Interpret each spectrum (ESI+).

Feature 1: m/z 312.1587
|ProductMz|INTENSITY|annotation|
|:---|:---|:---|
|103.054|6|C8H7+|
|112.075|12|C6H10NO+|
|115.052|7|C9H7+|
|131.048|18|C9H7O+|
|132.051|6||
|138.088|7||
|141.069|59|C11H9+|
|142.072|8||
|151.037|6|C8H7O3+|
|161.063|6||
|169.063|100|C12H9O+|
|170.066|11||
|197.059|26|C13H9O2+|
|199.073|18|C13H11O2+|
|207.034|8||
|225.041|12||
|227.069|46|C14H11O3+ loss of C5H11N|
|228.071|7||
Call: [M+H]+ of C19H21NO3, probably Piperettine, O=C(C=CC=CC=Cc1ccc2c(c1)OCO2)N1CCCCC1. Likely class: Benzodioxoles. Eluted at 6.0 min.
Chance of each structure for C19H21NO3 [M+H]+: Piperettine, O=C(C=CC=CC=Cc1ccc2c(c1)OCO2)N1CCCCC1, p=0.70 | other, p=0.30

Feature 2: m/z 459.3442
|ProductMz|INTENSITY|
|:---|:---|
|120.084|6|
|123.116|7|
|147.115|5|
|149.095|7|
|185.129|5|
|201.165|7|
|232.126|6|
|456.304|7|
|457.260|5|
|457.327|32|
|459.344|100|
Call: The ion is C29H47O4+. A better scan would help confirm this. Eluted at 6.1 min.

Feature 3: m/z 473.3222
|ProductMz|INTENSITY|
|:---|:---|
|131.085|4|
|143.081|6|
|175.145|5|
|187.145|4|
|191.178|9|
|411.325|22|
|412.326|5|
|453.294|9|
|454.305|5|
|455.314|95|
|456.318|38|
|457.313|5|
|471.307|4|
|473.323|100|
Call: Ion formula probably C27H46NaO5+. A better scan would help confirm this. Eluted at 6.2 min.

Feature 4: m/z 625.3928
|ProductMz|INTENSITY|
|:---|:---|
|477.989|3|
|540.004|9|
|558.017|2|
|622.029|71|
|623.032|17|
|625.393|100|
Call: The ion is C32H58NaO10+. Another ion of the same compound would help confirm this. Eluted at 6.6 min.

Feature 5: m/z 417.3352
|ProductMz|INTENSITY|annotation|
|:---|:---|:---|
|95.084|22|C7H11+|
|105.069|20|C8H9+|
|109.100|15|C8H13+|
|119.084|23|C9H11+|
|123.116|22|C9H15+|
|133.099|32|C10H13+|
|135.115|27|C10H15+|
|147.115|42|C11H15+|
|149.133|27||
|161.132|33|C12H17+|
|163.144|19||
|175.148|16|C13H19+|
|201.163|16|C15H21+|
|215.179|34|C16H23+|
|229.192|21|C17H25+|
|243.210|24|C18H27+|
|399.327|100||
|400.327|19||
Call: The ion is C27H45O3+. Likely class: Steroids and steroid derivatives. Eluted at 6.9 min.

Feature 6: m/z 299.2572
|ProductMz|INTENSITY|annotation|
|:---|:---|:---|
|67.054|15|C5H7+|
|71.085|36|C5H11+|
|79.053|18|C6H7+|
|81.069|98|C6H9+|
|83.084|18|C6H11+|
|91.053|16|C7H7+|
|95.084|71|C7H11+|
|97.099|21|C7H13+|
|107.084|46|C8H11+|
|109.099|57|C8H13+|
|119.084|20|C9H11+|
|121.100|16|C9H13+|
|123.115|68|C9H15+|
|133.100|26|C10H13+|
|141.126|100|C9H17O+|
|147.114|19|C11H15+|
|169.158|15|C11H21O+|
|253.253|15||
Call: Tentatively 10-Oxooctadecanoic acid, CCCCCCCCC(=O)CCCCCCCCC(=O)O (C18H34O3, [M+H]+). Likely class: Fatty Acyls. Eluted at 7.2 min.
Chance of each structure for C18H34O3 [M+H]+: 10-Oxooctadecanoic acid, CCCCCCCCC(=O)CCCCCCCCC(=O)O, p=0.65 | other, p=0.35

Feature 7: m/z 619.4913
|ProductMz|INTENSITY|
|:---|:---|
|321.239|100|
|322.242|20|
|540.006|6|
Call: Ion formula probably C36H68NaO6+. A better scan would help confirm this. Eluted at 7.2 min.

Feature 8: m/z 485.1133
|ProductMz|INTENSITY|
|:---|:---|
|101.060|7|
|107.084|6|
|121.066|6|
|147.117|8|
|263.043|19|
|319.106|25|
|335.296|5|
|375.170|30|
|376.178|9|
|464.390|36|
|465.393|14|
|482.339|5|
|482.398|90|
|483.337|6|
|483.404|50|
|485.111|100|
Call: Ion formula probably C23H21F3N2NaO3S+. Another ion of the same compound would help confirm this. Some main peaks are unassigned, so the spectrum may be mixed. Eluted at 7.6 min.

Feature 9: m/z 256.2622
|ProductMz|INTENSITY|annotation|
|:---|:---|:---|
|95.082|4||
|102.089|10|C5H12NO+|
|116.107|4|C6H14NO+|
|256.262|100|C16H34NO+ precursor|
Call: C16H34NO+; most likely C16H33NO as [M+H]+. No structure assigned. Eluted at 7.7 min.
Chance of each structure for C16H33NO [M+H]+: N-undecylpentanamide, CCCCCCCCCCCNC(=O)CCCC, p=0.23 | N-(9-methyldecyl)pentanamide, CCCCC(=O)NCCCCCCCCC(C)C, p=0.14 | N-methylpentadecanamide, CCCCCCCCCCCCCCC(=O)NC, p=0.07 | Palmitamide, CCCCCCCCCCCCCCCC(N)=O, p=0.06 | other, p=0.50

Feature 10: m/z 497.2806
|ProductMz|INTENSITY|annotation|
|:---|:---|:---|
|95.084|4|C7H11+|
|128.950|4||
|441.214|22|C24H35NaO4P+ loss of C4H8|
|442.209|6||
|478.402|8||
|497.277|100|C28H43NaO4P+ precursor|
Call: Tentatively bis(2,4-ditert-butylphenyl) hydrogen phosphate, CC(C)(C)c1ccc(OP(=O)(O)Oc2ccc(C(C)(C)C)cc2C(C)(C)C)c(C(C)(C)C)c1 (C28H43O4P, [M+Na]+). Likely class: Organic phosphoric acids and derivatives. Another ion of the same compound would help confirm this. Eluted at 7.8 min.

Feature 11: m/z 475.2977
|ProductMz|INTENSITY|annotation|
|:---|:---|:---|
|251.045|100||
|252.048|8||
|307.108|81|C16H20O4P+|
|308.113|16||
|363.172|59|C20H28O4P+|
|364.172|13||
|419.234|7|C24H36O4P+ loss of C4H8|
Call: C28H44O4P+; most likely C28H43O4P as [M+H]+. No structure assigned. Likely class: Organic phosphoric acids and derivatives. Eluted at 7.8 min.
Chance of each structure for C28H43O4P [M+H]+: bis(2,4-ditert-butylphenyl) hydrogen phosphate, CC(C)(C)c1ccc(OP(=O)(O)Oc2ccc(C(C)(C)C)cc2C(C)(C)C)c(C(C)(C)C)c1, p=0.30 | bis(2,6-ditert-butylphenyl) hydrogen phosphate, CC(C)(C)c1cccc(C(C)(C)C)c1OP(=O)(O)Oc1c(C(C)(C)C)cccc1C(C)(C)C, p=0.07 | CC(C)(C)CC(C)(C)c1ccc(OP(=O)(O)Oc2ccc(C(C)(C)CC(C)(C)C)cc2)cc1, p=0.04 | bis(3,5-ditert-butylphenyl) hydrogen phosphate, CC(C)(C)c1cc(OP(=O)(O)Oc2cc(C(C)(C)C)cc(C(C)(C)C)c2)cc(C(C)(C)C)c1, p=0.03 | other, p=0.56

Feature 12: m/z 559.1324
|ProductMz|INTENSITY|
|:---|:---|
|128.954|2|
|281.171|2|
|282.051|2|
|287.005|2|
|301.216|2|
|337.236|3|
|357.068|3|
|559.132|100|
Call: Reads as siloxane background ion. A better scan would help confirm this. Eluted at 8.2 min.

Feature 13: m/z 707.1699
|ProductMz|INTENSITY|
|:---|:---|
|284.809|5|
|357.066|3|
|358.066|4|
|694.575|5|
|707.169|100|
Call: Reads as siloxane background ion. A better scan would help confirm this. Eluted at 9.3 min.

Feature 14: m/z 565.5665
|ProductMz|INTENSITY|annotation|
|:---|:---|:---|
|281.294|17|C18H37N2+|
|282.278|100|C18H36NO+|
|283.280|15||
|299.304|25|C18H39N2O+|
|300.308|5||
|309.325|19|C20H41N2+|
|310.310|90|C20H40NO+|
|311.312|24||
|327.336|19|C20H43N2O+|
|328.340|4||
|565.567|7|C36H73N2O2+ precursor|
Call: [M+H]+ of C36H72N2O2; probably N-[2-(hexadecanoylamino)ethyl]octadecanamide, CCCCCCCCCCCCCCCCCC(=O)NCCNC(=O)CCCCCCCCCCCCCCC or a near isomer. Likely class: Fatty Acyls. Eluted at 9.5 min.
Chance of each structure for C36H72N2O2 [M+H]+: N-[2-(hexadecanoylamino)ethyl]octadecanamide, CCCCCCCCCCCCCCCCCC(=O)NCCNC(=O)CCCCCCCCCCCCCCC, p=0.73 | other, p=0.27

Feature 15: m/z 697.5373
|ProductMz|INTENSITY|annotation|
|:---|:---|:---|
|140.068|1||
|190.899|1||
|198.861|1||
|323.255|13|C20H35O3+|
|324.257|2||
|397.272|2|C26H37O3+|
|398.271|1||
|678.577|2||
|680.608|1||
|695.536|1||
|697.537|100|C44H73O6+ precursor|
Call: Ion formula probably C44H73O6+. A better scan would help confirm this. Eluted at 9.6 min.

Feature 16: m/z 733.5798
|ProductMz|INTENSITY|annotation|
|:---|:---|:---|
|81.068|8|C6H9+|
|135.114|8||
|149.130|8|C11H17+|
|151.111|7|C10H15O+|
|163.146|13|C12H19+|
|177.163|8|C13H21+|
|195.140|10||
|209.152|8|C13H21O2+|
|247.170|8||
|249.185|17|C16H25O2+|
|337.260|7||
|339.264|12|C24H35O+|
|341.278|7|C24H37O+|
|357.278|100|C24H37O2+|
|358.280|16||
|359.291|38|C24H39O2+|
|360.293|12||
|412.280|7||
Call: Ion formula probably C48H77O5+. Another ion of the same compound would help confirm this. Eluted at 9.6 min.

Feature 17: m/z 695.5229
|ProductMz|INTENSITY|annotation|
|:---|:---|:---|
|135.116|2|C10H15+|
|149.128|2||
|190.902|7||
|191.903|3||
|216.922|3||
|242.849|2||
|284.821|2||
|321.242|37|C20H33O3+|
|322.243|9||
|339.265|4||
|414.301|4||
|415.306|4||
|499.274|2||
|678.578|5||
|695.522|100|C42H72NaO6+ precursor|
Call: [M+Na]+ of C42H72O6; probably CCCCCCCCC=CCCCCCCCC(=O)OC1CCC2(C)C(C1)CC(O)C1C2CC(O)C2(C)C(C(C)CCC(=O)O)CCC12 or a near isomer. Likely class: Steroids and steroid derivatives. Another ion of the same compound would help confirm this. Eluted at 9.6 min.

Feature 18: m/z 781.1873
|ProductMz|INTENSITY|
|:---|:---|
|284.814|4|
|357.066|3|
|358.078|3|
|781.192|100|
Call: Reads as siloxane background ion. A better scan would help confirm this. Eluted at 9.7 min.

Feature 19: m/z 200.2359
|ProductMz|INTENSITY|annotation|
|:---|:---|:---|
|116.142|13|C7H18N+ loss of C6H12|
|188.036|5||
|200.235|100|C13H30N+ precursor|
Call: The ion is C13H30N+. Likely class: Organonitrogen compounds. Eluted at 9.8 min.

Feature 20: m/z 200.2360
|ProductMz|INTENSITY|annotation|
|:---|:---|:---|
|116.143|16|C7H18N+ loss of C6H12|
|188.041|5||
|200.236|100|C13H30N+ precursor|
Call: Ion formula probably C13H30N+. Likely class: Organonitrogen compounds. A better scan would help confirm this. Eluted at 9.8 min.

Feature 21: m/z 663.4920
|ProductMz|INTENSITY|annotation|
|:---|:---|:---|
|128.029|7|C3H7NNaO3+|
|284.813|7||
|311.290|4|C20H39O2+|
|334.238|4||
|382.349|5||
|421.238|6||
|421.268|15||
|422.278|4||
|576.463|13||
|577.454|4||
|645.470|10|C36H66N2NaO6+ loss of H2O|
|661.505|5||
|663.490|100|C36H68N2NaO7+ precursor|
Call: The ion is C36H68N2NaO7+. Likely class: Carboxylic acids and derivatives. A better scan would help confirm this. Eluted at 9.8 min.

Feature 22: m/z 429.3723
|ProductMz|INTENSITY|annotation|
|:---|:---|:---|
|135.077|8||
|139.075|6|C8H11O2+|
|145.096|6||
|149.093|9||
|163.109|16|C11H15O+|
|165.090|100|C10H13O2+|
|166.093|14||
|173.130|7|C13H17+|
|177.088|13|C11H13O2+|
|184.887|9||
|191.104|15|C12H15O2+|
|205.119|13|C13H17O2+|
|219.135|12|C14H19O2+|
|226.950|9||
|233.150|6|C15H21O2+|
|359.300|6||
|427.298|20||
|429.373|18|C29H49O2+ precursor|
Call: C29H49O2+; most likely C29H48O2 as [M+H]+. No structure assigned. Likely class: Prenol lipids. Eluted at 9.9 min.
Chance of each structure for C29H48O2 [M+H]+: Cc1c(C)c2c(c(C)c1O)CCC(C)(C=CCC(C)CCCC(C)CCCC(C)C)O2, p=0.25 | Cc1c(C)c2c(c(C)c1O)CCC(C)(CCCC(C)CCCC(C)CCC1CC1C)O2, p=0.04 | C=C(C)C(CCC(C)CCCC(C)C)CCC1(C)CCc2c(C)c(O)c(C)c(C)c2O1, p=0.03 | other, p=0.68

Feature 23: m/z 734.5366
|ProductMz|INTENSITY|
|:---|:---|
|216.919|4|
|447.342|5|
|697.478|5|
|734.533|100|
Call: Ion formula probably C44H73NNaO6+. A better scan would help confirm this. Eluted at 10.0 min.

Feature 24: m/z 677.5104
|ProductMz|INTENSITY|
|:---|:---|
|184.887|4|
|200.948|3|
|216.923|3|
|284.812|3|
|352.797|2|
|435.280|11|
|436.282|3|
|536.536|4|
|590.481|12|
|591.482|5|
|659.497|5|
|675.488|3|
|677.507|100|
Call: Ion formula probably C37H70N2NaO7+. A better scan would help confirm this. Eluted at 10.0 min.

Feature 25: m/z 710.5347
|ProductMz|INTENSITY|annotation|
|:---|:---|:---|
|158.080|2|C7H12NO3+|
|187.148|2||
|199.146|3||
|200.954|2||
|215.177|6|C16H23+|
|229.158|3|C16H21O+|
|231.171|3||
|250.142|2|C14H20NO3+|
|252.159|3|C14H22NO3+|
|306.204|4|C18H28NO3+|
|321.257|10|C24H33+|
|339.269|11||
|414.299|28|C26H40NO3+|
|415.299|6||
|454.294|2||
|455.301|2||
|708.175|4||
|710.534|100|C42H73NNaO6+ precursor|
Call: Tentatively CCCCCCCCCCCCCCCC(=O)OC1CCC2(C)C(CCC3C2CC(O)C2(C)C(C(C)CCC(=O)NCC(=O)O)CCC32)C1 or a related isomer (C42H73NO6, [M+Na]+). Likely class: Steroids and steroid derivatives. Another ion of the same compound would help confirm this. Eluted at 10.2 min.

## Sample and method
Organism: Homo sapiens
Instrument: maXis
Preparation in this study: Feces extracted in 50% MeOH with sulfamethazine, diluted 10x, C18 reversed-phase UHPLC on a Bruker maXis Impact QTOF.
Material: feces
Method: C18 RP-UHPLC, Bruker maXis Impact
Treatment: no buffer
Clinical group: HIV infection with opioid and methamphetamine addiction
Extract: 50% methanol
Data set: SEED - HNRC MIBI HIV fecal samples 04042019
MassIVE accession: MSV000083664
